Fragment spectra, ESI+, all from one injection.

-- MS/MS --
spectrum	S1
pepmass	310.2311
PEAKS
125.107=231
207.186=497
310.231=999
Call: Tentatively N,N'-dicyclohexylthiomorpholine-4-carboximidamide, C1CCC(N=C(NC2CCCCC2)N2CCSCC2)CC1 (C17H31N3S, [M+H]+). Estimated probability 0.57. tR 13.2 min. Energy setting: 21.
Candidates for C17H31N3S [M+H]+, with the chance of each: N,N'-dicyclohexylthiomorpholine-4-carboximidamide, C1CCC(N=C(NC2CCCCC2)N2CCSCC2)CC1: 57%; something else: 43%
Peak formulas, by exact mass: 125.107 C7H13N2+; 207.186 C13H23N2+; 310.231 precursor

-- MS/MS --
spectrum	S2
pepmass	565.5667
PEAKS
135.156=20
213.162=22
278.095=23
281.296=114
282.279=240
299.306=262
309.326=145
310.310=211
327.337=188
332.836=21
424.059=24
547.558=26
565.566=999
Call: Likely N-[2-(hexadecanoylamino)ethyl]octadecanamide, CCCCCCCCCCCCCCCCCC(=O)NCCNC(=O)CCCCCCCCCCCCCCC or a close isomer (C36H72N2O2, [M+H]+). Estimated probability 0.72. tR 13.2 min. Energy setting: 21.
Candidates for C36H72N2O2 [M+H]+, with the chance of each: N-[2-(hexadecanoylamino)ethyl]octadecanamide, CCCCCCCCCCCCCCCCCC(=O)NCCNC(=O)CCCCCCCCCCCCCCC: 72%; something else: 28%
Peak formulas, by exact mass: 281.296 C18H37N2+; 282.279 C18H36NO+; 299.306 C18H39N2O+; 309.326 C20H41N2+; 310.310 C20H40NO+; 327.337 C20H43N2O+; 565.566 precursor

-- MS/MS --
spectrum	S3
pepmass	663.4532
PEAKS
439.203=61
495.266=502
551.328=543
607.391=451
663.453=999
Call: [M+H]+ of C42H63O4P, probably Tris(2,4-di-tert-butylphenyl)phosphate, CC(C)(C)c1ccc(OP(=O)(Oc2ccc(C(C)(C)C)cc2C(C)(C)C)Oc2ccc(C(C)(C)C)cc2C(C)(C)C)c(C(C)(C)C)c1. Estimated probability 0.81. tR 13.2 min. Energy setting: 21.
Candidates for C42H63O4P [M+H]+, with the chance of each: Tris(2,4-di-tert-butylphenyl)phosphate, CC(C)(C)c1ccc(OP(=O)(Oc2ccc(C(C)(C)C)cc2C(C)(C)C)Oc2ccc(C(C)(C)C)cc2C(C)(C)C)c(C(C)(C)C)c1: 81%; something else: 19%
Peak formulas, by exact mass: 439.203 C26H32O4P+; 495.266 C30H40O4P+; 551.328 C34H48O4P+; 607.391 C38H56O4P+ (C4H8 lost); 663.453 precursor

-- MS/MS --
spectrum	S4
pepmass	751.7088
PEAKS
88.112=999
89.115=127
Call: Ranked ion formulas (unconfirmed): C50H91N2O2+ 0.20. The spectrum may be mixed. tR 13.3 min. Energy setting: 21.

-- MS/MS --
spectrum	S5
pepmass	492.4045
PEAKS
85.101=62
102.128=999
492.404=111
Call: Ion formula probably C30H54NO4+. A better scan would help confirm this. Estimated probability 0.80. tR 13.3 min. Energy setting: 21.
Peak formulas, by exact mass: 85.101 C6H13+; 492.404 precursor

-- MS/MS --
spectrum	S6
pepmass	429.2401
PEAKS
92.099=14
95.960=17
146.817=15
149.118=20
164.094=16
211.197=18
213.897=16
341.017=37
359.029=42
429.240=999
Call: Reads as siloxane background ion. A better scan would help confirm this. Estimated probability 0.93. tR 13.3 min. Energy setting: 21.

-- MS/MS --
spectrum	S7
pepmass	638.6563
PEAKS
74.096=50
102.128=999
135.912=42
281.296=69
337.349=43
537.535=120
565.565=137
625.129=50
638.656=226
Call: Ranked ion formulas (unconfirmed): C40H84N3O2+ 0.48. tR 13.3 min. Energy setting: 21.

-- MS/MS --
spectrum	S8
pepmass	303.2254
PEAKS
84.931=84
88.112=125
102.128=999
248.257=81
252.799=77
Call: Unassigned. tR 13.3 min. Energy setting: 21.

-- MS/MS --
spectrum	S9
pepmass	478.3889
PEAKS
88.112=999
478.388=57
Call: Ion formula probably C29H52NO4+. Estimated probability 0.82. tR 13.3 min. Energy setting: 21.
Peak formulas, by exact mass: 88.112 C5H14N+; 478.388 precursor

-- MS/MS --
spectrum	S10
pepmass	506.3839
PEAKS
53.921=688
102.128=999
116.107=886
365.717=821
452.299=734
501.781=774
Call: Ion formula probably C30H52NO5+. Much of the strong signal is not assigned to this ion. tR 13.3 min. Energy setting: 21.

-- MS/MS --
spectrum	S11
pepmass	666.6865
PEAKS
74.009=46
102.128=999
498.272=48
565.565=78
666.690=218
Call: Ranked ion formulas (unconfirmed): C42H88N3O2+ 0.32. tR 13.3 min. Energy setting: 21.

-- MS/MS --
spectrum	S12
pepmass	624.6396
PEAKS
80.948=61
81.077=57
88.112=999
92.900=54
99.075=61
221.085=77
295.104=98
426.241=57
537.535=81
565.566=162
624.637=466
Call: Precursor loses C3H9N to 565.566. tR 13.3 min. Energy setting: 21.

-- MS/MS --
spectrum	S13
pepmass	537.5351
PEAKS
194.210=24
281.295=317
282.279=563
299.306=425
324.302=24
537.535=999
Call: Likely N-[2-(hexadecanoylamino)ethyl]hexadecanamide, CCCCCCCCCCCCCCCC(=O)NCCNC(=O)CCCCCCCCCCCCCCC or a close isomer (C34H68N2O2, [M+H]+). Estimated probability 0.72. tR 13.3 min. Energy setting: 21.
Candidates for C34H68N2O2 [M+H]+, with the chance of each: N-[2-(hexadecanoylamino)ethyl]hexadecanamide, CCCCCCCCCCCCCCCC(=O)NCCNC(=O)CCCCCCCCCCCCCCC: 72%; 2-hexyl-N-[2-(2-hexyldecanoylamino)ethyl]decanamide, CCCCCCCCC(CCCCCC)C(=O)NCCNC(=O)C(CCCCCC)CCCCCCCC: 4%; something else: 24%
Peak formulas, by exact mass: 281.295 C18H37N2+; 282.279 C18H36NO+; 299.306 C18H39N2O+; 537.535 precursor

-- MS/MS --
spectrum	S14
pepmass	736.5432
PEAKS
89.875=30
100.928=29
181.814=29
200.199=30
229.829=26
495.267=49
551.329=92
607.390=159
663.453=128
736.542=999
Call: Ranked ion formulas (unconfirmed): C46H75NO4P+ 0.20. tR 13.3 min. Energy setting: 21.

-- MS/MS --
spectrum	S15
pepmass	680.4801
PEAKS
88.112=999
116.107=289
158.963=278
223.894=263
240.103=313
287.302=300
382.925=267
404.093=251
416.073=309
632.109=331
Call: The ion is C42H67NO4P+. Another ion of the same compound would help confirm this. Much of the strong signal is not assigned to this ion. tR 13.4 min. Energy setting: 21.

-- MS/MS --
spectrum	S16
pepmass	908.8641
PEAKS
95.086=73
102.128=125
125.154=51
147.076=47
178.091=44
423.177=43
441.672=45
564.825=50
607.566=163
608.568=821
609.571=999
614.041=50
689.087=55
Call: The ion is C57H114NO6+. tR 13.4 min. Energy setting: 21.

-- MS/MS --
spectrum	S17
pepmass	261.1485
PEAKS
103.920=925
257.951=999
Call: Ion formula probably C16H21O3+. A better scan would help confirm this. tR 13.4 min. Energy setting: 21.

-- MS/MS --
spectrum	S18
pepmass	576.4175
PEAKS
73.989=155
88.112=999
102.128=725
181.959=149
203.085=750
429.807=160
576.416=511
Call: Ranked ion formulas (unconfirmed): C34H59NO4P+ 0.82. If C34H59NO4P+: assigned ions: 203.085 C16H11+, 102.128 C6H16N+, 88.112 C5H14N+. tR 13.4 min. Energy setting: 21.

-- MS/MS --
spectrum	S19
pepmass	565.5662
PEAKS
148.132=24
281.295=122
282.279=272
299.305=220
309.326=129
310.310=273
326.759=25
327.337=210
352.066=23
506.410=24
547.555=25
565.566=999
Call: Likely N-[2-(hexadecanoylamino)ethyl]octadecanamide, CCCCCCCCCCCCCCCCCC(=O)NCCNC(=O)CCCCCCCCCCCCCCC or a close isomer (C36H72N2O2, [M+H]+). Estimated probability 0.72. tR 13.4 min. Energy setting: 21.
Candidates for C36H72N2O2 [M+H]+, with the chance of each: N-[2-(hexadecanoylamino)ethyl]octadecanamide, CCCCCCCCCCCCCCCCCC(=O)NCCNC(=O)CCCCCCCCCCCCCCC: 72%; something else: 28%
Peak formulas, by exact mass: 281.295 C18H37N2+; 282.279 C18H36NO+; 299.305 C18H39N2O+; 309.326 C20H41N2+; 310.310 C20H40NO+; 327.337 C20H43N2O+; 547.555 C36H71N2O+ (H2O lost); 565.566 precursor

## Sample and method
Source: Homo sapiens; human cytomegalovirus
MS platform: Thermo Orbitrap Exploris 240
Preparation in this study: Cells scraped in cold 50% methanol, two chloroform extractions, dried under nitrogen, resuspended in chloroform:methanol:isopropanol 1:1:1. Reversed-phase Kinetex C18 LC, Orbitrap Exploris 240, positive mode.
Time: 72 hours post infection
Strain: primary human foreskin fibroblasts (HFF)
Treatment: HCMV infection with vehicle (water)
Method: positive mode, reversed phase C18
Material: cultured primary fibroblast cells
Dataset: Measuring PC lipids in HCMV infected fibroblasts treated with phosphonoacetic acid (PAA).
